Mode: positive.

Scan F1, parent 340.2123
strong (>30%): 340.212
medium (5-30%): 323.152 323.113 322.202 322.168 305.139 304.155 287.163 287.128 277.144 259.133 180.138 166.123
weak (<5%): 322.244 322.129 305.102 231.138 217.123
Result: Best ion formula, uncertain: C18H30NO5+. This ion alone may not settle the call. Observed at 232 s.

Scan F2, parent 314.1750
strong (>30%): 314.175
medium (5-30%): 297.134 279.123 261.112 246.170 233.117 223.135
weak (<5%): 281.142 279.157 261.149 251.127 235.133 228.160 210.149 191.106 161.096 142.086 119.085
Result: Best ion formula, uncertain: C19H24NO3+. This ion alone may not settle the call. Observed at 232 s.

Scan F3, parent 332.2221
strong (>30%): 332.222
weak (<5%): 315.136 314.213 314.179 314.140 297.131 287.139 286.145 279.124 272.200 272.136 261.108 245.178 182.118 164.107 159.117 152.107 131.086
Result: Best ion formula, uncertain: C20H30NO3+. Observed at 232 s.

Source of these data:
Source given for the study: environmental samples
MS platform: Q Exactive
This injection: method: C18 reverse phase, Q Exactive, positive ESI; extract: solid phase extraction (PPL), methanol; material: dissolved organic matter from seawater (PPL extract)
Study: Lab ETNP 2017 and 2018
Repository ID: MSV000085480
